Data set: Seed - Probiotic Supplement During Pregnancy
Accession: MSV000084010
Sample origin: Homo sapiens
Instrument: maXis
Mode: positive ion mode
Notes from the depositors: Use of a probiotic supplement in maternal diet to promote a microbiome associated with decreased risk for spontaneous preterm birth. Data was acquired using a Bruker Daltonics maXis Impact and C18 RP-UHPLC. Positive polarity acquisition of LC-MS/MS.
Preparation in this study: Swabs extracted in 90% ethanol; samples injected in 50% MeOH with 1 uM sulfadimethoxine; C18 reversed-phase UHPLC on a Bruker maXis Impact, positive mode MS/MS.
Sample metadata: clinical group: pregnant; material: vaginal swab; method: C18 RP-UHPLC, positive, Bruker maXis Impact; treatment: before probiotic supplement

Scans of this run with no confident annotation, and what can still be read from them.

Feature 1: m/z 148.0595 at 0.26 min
Large (above 30% of base peak) at m/z 84.0435 [C4H6NO+ (CH2O2 + H2O lost)].
Medium (10-30%) at m/z 105.0323 110.9745.
Small (below 10%) at m/z 77.0359 84.0796.
Call: [M+H]+ of C5H9NO4; best candidate, uncertain: glutamic acid, NC(CCC(=O)O)C(=O)O. This scan alone may not settle the call. Confidence 0.60.
Structure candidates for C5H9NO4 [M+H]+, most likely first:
  glutamic acid, NC(CCC(=O)O)C(=O)O: 60%
  5-Hydroxy-4-oxo-norvaline, NC(CC(=O)CO)C(=O)O: 4%
  2-amino-3-(3-hydroxyoxiran-2-yl)propanoic acid, NC(CC1OC1O)C(=O)O: 3%
  other: 33%

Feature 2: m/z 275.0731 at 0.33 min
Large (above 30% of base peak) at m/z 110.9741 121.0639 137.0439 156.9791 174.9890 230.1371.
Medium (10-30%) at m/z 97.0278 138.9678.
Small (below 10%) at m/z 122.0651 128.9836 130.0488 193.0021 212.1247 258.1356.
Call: Formula: undetermined. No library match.

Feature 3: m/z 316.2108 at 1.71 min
Large (above 30% of base peak) at m/z 105.0327 [C7H5O+] 149.0585 [C9H9O2+].
Medium (10-30%) at m/z 150.0636 159.0631 [C7H11O4+] 216.1223 [C10H18NO4+].
Small (below 10%) at m/z 84.0814 [C5H10N+] 106.0353.
Call: Best ion formula, uncertain: C16H30NO5+. This scan alone may not settle the call. Confidence 0.73.
Structure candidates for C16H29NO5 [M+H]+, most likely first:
  COC(=O)CCC(=O)OCCN1C(C)(C)CC(O)CC1(C)C: 44%
  other: 56%

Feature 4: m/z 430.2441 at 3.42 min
Large (above 30% of base peak) at m/z 159.0637 [C7H11O4+ from *CCOC(=O)CCC(=O)OC] 216.1226 [C10H18NO4+].
Medium (10-30%) at m/z 115.0374 [C5H7O3+ from *C(=O)CCC(=O)OC] 123.1166 [C9H15+].
Small (below 10%) at m/z 81.0690 [C6H9+] 99.0431 [C5H7O2+] 102.0898 [C5H12NO+] 176.0902 217.1254 242.1356 430.2411 [C21H36NO8+ (precursor)].
Call: Likely COC(=O)CCC(=O)OCCN1C(C)(C)CC(OC(=O)CCC(=O)OC)CC1(C)C (C21H35NO8, [M+H]+). Likely class: Carboxylic acids and derivatives. Confidence 0.78.
Structure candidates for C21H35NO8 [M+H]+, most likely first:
  COC(=O)CCC(=O)OCCN1C(C)(C)CC(OC(=O)CCC(=O)OC)CC1(C)C: 78%
  other: 22%

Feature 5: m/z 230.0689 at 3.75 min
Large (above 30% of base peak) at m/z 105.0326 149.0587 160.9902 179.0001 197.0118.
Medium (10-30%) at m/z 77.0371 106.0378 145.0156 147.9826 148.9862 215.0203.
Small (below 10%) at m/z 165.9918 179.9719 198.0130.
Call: Candidate ion formulas, none certain: C9H13ClN3O2+ (48% of fragment height). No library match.

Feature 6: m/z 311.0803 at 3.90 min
Large (above 30% of base peak) at m/z 108.0434 [C6H6NO+] 156.0103 [C6H6NO2S+ from *S(=O)(=O)c1ccc(N)cc1] 156.0758 [C6H10N3O2+ from *Nc1cc(OC)nc(OC)n1].
Medium (10-30%) at m/z 92.0487 [C6H6N+ from *c1ccc(N)cc1] 154.0602 [C6H8N3O2+ from *Nc1cc(OC)nc(OC)n1] 245.1020 [C12H13N4O2+ (H2O2S lost)] 311.0799 [C12H15N4O4S+ (precursor)].
Small (below 10%) at m/z 127.0494 [C5H7N2O2+] 141.0520 155.0677 157.0786 173.0576 218.0219 [C6H8N3O4S+ from *S(=O)(=O)Nc1cc(OC)nc(OC)n1] 230.0785.
Call: Likely Sulfadimethoxine, COc1cc(NS(=O)(=O)c2ccc(N)cc2)nc(OC)n1 (C12H14N4O4S, [M+H]+). Confidence 0.79.
Structure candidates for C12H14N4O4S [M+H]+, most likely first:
  Sulfadimethoxine, COc1cc(NS(=O)(=O)c2ccc(N)cc2)nc(OC)n1: 79%
  sulphamoprine, COc1cc(OC)nc(NS(=O)(=O)c2ccc(N)cc2)n1: 9%
  Sulfadoxine, COc1ncnc(NS(=O)(=O)c2ccc(N)cc2)c1OC: 5%
  other: 7%

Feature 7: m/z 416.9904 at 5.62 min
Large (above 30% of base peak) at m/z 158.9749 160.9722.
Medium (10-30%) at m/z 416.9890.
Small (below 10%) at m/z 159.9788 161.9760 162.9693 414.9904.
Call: Reads as inorganic or metal-containing ion. Confidence 0.80.

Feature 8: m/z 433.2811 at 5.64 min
Large (above 30% of base peak) at m/z 137.0442 [C5H5N4O+].
Medium (10-30%) at m/z 415.2705 [C23H35N4O3+ (H2O lost)] 433.2772 [C23H37N4O4+ (precursor)].
Small (below 10%) at m/z 107.0850 [C8H11+] 110.0322 [C4H4N3O+] 128.9856 138.0490 416.2670.
Call: Best ion formula, uncertain: C23H37N4O4+. Confidence 0.61.

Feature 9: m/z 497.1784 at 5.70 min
Large (above 30% of base peak) at m/z 233.0778 381.0952 [C19H18NaO7+] 497.1774 [C25H30NaO9+ (precursor)].
Small (below 10%) at m/z 234.0822 235.0873 382.1044.
Call: C25H30NaO9+; most likely C25H30O9 as [M+Na]+. No structure assigned. This scan alone may not settle the call. Confidence 0.86.

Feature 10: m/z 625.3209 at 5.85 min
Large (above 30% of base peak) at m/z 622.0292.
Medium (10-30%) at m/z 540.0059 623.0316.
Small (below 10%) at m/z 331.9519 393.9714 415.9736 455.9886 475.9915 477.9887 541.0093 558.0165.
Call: Composition C30H50NaO12+; not identified further. This ion alone may not settle the call. Much of the strong signal is not assigned to this ion.

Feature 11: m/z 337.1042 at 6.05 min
Large (above 30% of base peak) at m/z 337.1036 [C18H18NaO5+ (precursor)].
Medium (10-30%) at m/z 105.0324 [C7H5O+ benzoyl] 149.0587 [C9H9O2+ from *CCOC(=O)c1ccccc1] 160.9902.
Small (below 10%) at m/z 77.0376 [C6H5+ phenyl] 106.0361 150.0620 161.9945 179.0003 180.0048 197.0100 198.0130 215.0249 249.0439.
Call: Likely Diethylene glycol dibenzoate, O=C(OCCOCCOC(=O)c1ccccc1)c1ccccc1 (C18H18O5, [M+Na]+). Confidence 0.85.
Structure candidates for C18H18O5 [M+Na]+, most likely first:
  Diethylene glycol dibenzoate, O=C(OCCOCCOC(=O)c1ccccc1)c1ccccc1: 85%
  other: 15%

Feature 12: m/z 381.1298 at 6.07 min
Large (above 30% of base peak) at m/z 381.1294 [C20H22NaO6+ (precursor)].
Medium (10-30%) at m/z 149.0594 [C9H9O2+ from *CCOC(=O)c1ccccc1].
Small (below 10%) at m/z 105.0332 [C7H5O+ benzoyl] 150.0587 160.9906 179.0036.
Call: Likely Triethylene glycol dibenzoate, O=C(OCCOCCOCCOC(=O)c1ccccc1)c1ccccc1 (C20H22O6, [M+Na]+). Likely class: Benzene and substituted derivatives. Confidence 0.89.
Structure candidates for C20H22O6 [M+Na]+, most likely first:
  Triethylene glycol dibenzoate, O=C(OCCOCCOCCOC(=O)c1ccccc1)c1ccccc1: 89%
  other: 11%

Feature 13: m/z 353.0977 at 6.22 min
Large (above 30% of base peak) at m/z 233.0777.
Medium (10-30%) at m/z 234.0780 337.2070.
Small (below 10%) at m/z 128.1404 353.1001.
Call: C18H18NaO6+; most likely C18H18O6 as [M+Na]+. No structure assigned. Confidence 0.74.
Structure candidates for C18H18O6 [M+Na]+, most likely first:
  4-(2-hydroxybenzoyl)oxybutyl 2-hydroxybenzoate, O=C(OCCCCOC(=O)c1ccccc1O)c1ccccc1O (in silico): 7%
  3-(2-hydroxybenzoyl)oxybutyl 2-hydroxybenzoate, CC(CCOC(=O)c1ccccc1O)OC(=O)c1ccccc1O: 5%
  other: 88%

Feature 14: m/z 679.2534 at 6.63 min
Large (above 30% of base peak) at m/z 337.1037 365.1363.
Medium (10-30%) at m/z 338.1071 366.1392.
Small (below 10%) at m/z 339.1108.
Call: Candidate ion formulas, none certain: C40H39O10+ (100% of fragment height). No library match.

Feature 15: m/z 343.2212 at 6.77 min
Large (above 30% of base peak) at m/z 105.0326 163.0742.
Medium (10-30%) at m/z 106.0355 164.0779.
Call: Candidate ion formulas, none certain: C17H31N2O5+ (100% of fragment height). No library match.
